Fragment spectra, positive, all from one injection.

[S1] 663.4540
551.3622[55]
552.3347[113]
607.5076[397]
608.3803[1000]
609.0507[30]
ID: Composition C42H64O4P+; not identified further. This scan alone may not settle the call. Some main peaks are unassigned, so the spectrum may be mixed. Retention 1267 s.

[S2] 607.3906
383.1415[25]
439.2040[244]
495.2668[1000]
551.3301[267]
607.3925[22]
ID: Ion C38H56O4P+, likely [M+H]+ of C38H55O4P; structure open. Class: Organic phosphoric acids and derivatives. Retention 1270 s.
Peaks:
  m/z 439.2040 C26H32O4P+
  m/z 495.2668 C30H40O4P+
  m/z 551.3301 C34H48O4P+ loss of C4H8
  m/z 607.3925 C38H56O4P+ (precursor)
Possible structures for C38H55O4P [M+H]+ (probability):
  CC(C)(C)c1ccc(OP(=O)(Oc2ccc(C(C)(C)C)cc2C(C)(C)C)Oc2ccc(C(C)(C)C)cc2C(C)(C)C)cc1 (in silico): 16%
  (2-tert-butylphenyl) bis(2,4-ditert-butylphenyl) phosphate, CC(C)(C)c1ccc(OP(=O)(Oc2ccccc2C(C)(C)C)Oc2ccc(C(C)(C)C)cc2C(C)(C)C)c(C(C)(C)C)c1: 4%
  other: 80%

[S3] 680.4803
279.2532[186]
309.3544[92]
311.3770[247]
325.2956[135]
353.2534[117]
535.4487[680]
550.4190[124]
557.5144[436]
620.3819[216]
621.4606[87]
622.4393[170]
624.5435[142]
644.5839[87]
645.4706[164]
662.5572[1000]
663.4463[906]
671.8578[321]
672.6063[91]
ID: Composition C42H67NO4P+; not identified further. This ion alone may not settle the call. Retention 1275 s.

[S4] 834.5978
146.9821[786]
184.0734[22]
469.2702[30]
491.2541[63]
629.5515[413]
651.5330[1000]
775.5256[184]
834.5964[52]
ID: Tentative composition C46H86NNaO8P+. Class: Glycerophospholipids. Retention 1279 s.
Peaks:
  m/z 146.9821 C2H5NaO4P+
  m/z 491.2541 C25H41NaO6P+
  m/z 775.5256 C43H77NaO8P+ loss of C3H9N
  m/z 834.5964 C46H86NNaO8P+ (precursor)

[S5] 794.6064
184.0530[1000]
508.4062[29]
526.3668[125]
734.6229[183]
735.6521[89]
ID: Probably PC 38:3, C46H86NO8P, as [M+H-H2O]+. Retention 1289 s.
Peaks:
  m/z 526.3668 C29H53NO5P+

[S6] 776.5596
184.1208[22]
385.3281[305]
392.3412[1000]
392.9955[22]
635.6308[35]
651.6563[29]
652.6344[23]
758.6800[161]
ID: Composition C45H79NO7P+; not identified further. Class: Glycerophospholipids. This scan alone may not settle the call. Retention 1290 s.

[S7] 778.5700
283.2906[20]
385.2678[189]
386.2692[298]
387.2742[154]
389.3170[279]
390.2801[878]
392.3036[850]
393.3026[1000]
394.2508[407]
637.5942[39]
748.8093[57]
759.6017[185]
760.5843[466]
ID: Tentative composition C45H81NO7P+. This scan alone may not settle the call. Retention 1294 s.
Peaks:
  m/z 389.3170 C22H46O3P+
  m/z 390.2801 C27H36NO+
  m/z 394.2508 C22H37NO3P+

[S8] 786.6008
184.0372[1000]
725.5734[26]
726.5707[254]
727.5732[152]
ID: Composition C44H85NO8P+; not identified further. Class: Glycerophospholipids. This scan alone may not settle the call. Retention 1295 s.
Peaks:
  m/z 184.0372 C4H11NO5P+

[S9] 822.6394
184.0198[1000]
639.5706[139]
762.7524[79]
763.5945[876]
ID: Tentative composition C48H89NO7P+. This scan alone may not settle the call. Retention 1302 s.

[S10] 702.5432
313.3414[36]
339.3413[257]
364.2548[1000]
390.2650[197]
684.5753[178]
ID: Tentative composition C39H77NO7P+. Class: Glycerophospholipids. Retention 1306 s.

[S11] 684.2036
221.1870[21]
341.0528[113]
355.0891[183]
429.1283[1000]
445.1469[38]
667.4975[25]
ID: Likely siloxane background ion. This scan alone may not settle the call. Retention 1306 s.

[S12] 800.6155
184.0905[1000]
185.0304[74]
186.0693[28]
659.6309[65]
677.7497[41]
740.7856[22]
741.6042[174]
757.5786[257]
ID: Tentative composition C45H87NO8P+. This scan alone may not settle the call. Some main peaks are unassigned, so the spectrum may be mixed. Retention 1311 s.

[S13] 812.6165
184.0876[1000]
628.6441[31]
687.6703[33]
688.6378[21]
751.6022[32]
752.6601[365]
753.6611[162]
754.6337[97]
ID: Tentative composition C46H87NO8P+. This scan alone may not settle the call. Retention 1313 s.
Peaks:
  m/z 184.0876 C13H12O+•

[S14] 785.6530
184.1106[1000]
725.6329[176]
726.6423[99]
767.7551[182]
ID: Probably SM 40:2;O2, C45H89N2O6P, as [M+H]+. This scan alone may not settle the call. Retention 1318 s.
Peaks:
  m/z 184.1106 C6H19NO3P+
  m/z 725.6329 C43H86N2O4P+ loss of C2H4O2

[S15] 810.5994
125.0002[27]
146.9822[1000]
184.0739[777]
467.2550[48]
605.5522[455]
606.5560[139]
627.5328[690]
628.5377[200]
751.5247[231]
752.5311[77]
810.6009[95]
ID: Composition C44H86NNaO8P+; not identified further. This scan alone may not settle the call. Retention 1318 s.
Peaks:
  m/z 146.9822 C2H5NaO4P+
  m/z 467.2550 C23H41NaO6P+
  m/z 751.5247 C41H77NaO8P+ loss of C3H9N
  m/z 810.6009 C44H86NNaO8P+ (precursor)

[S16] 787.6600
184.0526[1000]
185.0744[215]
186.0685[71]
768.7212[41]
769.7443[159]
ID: Probably SM 40:2;O2, C45H89N2O6P, as [M+H]+. What was isolated is the M+2 isotope of that ion. Retention 1320 s.

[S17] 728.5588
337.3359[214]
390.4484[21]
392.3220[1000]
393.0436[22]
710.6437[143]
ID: Composition C41H79NO7P+; not identified further. Class: Glycerophospholipids. This scan alone may not settle the call. Retention 1326 s.

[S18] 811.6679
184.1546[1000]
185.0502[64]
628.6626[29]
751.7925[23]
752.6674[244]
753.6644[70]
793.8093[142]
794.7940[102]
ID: Tentative composition C47H92N2O6P+. This scan alone may not settle the call. Some main peaks are unassigned, so the spectrum may be mixed. Retention 1328 s.

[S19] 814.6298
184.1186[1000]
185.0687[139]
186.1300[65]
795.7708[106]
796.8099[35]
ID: Tentative composition C46H89NO8P+. This scan alone may not settle the call. Some main peaks are unassigned, so the spectrum may be mixed. Retention 1332 s.

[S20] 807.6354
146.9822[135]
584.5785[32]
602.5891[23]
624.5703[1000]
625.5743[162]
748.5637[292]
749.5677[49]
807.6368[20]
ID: A weak lead: SM 40:2;O2, C45H89N2O6P, [M+Na]+. Retention 1335 s.
Peaks:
  m/z 146.9822 C2H5NaO4P+
  m/z 748.5637 C42H80NNaO6P+ loss of C3H9N
  m/z 807.6368 C45H89N2NaO6P+ (precursor)

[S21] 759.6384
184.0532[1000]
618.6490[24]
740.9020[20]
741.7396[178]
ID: Probably PE-Cer 41:1;O2, C43H87N2O6P, as [M+H]+. Retention 1340 s.

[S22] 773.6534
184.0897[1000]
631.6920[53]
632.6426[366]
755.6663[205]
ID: Probably PE-Cer 42:1;O2, C44H89N2O6P, as [M+H]+. Retention 1348 s.

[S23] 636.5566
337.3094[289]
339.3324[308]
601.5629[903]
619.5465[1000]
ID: Likely inorganic or metal-containing ion. Retention 1350 s.

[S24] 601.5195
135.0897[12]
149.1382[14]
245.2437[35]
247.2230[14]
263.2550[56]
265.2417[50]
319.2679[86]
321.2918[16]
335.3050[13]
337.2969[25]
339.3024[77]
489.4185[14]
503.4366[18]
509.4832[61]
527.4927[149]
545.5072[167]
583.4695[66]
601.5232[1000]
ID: Tentative composition C39H69O4+. This scan alone may not settle the call. Retention 1350 s.

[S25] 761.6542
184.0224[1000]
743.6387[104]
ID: Tentative composition C43H90N2O6P+. This scan alone may not settle the call. Retention 1351 s.

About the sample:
Source: Homo sapiens
MS platform: LTQ Velos ETD
Method: LC-MS/MS lipidomics, positive mode
Material: blood plasma
Study: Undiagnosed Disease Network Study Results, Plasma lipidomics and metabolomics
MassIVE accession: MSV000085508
